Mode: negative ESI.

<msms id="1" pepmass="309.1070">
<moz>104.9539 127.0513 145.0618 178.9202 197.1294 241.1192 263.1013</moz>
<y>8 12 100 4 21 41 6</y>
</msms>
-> Small ions: 145.0618 C5H9N2O3-, 127.0513 C5H7N2O2-. No formula scored well. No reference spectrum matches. Energy setting: 30.

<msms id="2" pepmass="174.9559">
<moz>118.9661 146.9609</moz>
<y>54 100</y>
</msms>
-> Probably not a sample metabolite as such: calcium adduct ion, CaC3H3O6-. Energy setting: 25.

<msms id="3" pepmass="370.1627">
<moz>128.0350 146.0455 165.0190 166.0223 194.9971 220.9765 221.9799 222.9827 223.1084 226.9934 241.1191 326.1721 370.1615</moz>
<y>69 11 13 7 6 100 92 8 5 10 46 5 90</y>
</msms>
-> Mass differences fit C5H7NO3 to 241.1191. Small ions: 128.0350 C5H6NO3-. No formula scored well. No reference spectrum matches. Energy setting: 20.

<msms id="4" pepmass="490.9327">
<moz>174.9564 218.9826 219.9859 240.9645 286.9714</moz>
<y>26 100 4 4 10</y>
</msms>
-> Likely inorganic or metal-containing ion. Energy setting: 30.

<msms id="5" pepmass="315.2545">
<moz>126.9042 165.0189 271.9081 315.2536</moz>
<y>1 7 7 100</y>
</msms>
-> Best ion formula, uncertain: C18H35O4-. This ion alone may not settle the call. Energy setting: 10.

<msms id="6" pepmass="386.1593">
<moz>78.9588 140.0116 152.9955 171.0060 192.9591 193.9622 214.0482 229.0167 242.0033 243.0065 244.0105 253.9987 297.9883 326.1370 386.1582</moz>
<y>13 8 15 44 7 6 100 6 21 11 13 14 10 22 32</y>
<assignment>"O3P-" "C2H7NO4P-" "C3H6O5P-" "C3H8O6P-" "" "" "C5H13NO6P- (loss of C9H16O3)" "" "" "" "" "" "" "C12H25NO7P- (loss of C2H4O2)" "C14H29NO9P- precursor"</assignment>
</msms>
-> Best ion formula, uncertain: C14H29NO9P-. Energy setting: 30.

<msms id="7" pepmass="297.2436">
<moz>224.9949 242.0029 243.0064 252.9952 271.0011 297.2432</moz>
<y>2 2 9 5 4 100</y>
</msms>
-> Best ion formula, uncertain: C18H33O3-. Energy setting: 10.

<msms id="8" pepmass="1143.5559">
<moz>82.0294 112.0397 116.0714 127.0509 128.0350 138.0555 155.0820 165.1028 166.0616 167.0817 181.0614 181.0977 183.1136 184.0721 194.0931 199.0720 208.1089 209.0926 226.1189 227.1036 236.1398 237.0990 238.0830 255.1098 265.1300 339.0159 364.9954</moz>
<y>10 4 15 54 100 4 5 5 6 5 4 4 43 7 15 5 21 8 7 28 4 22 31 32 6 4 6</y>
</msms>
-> Small ions: 128.0350 C5H6NO3-, 127.0509 C5H7N2O2-, 116.0714 C5H10NO2-, 82.0294 C4H4NO-. No formula scored well. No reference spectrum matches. Energy setting: 50.

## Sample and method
Study organism: Homo sapiens
Data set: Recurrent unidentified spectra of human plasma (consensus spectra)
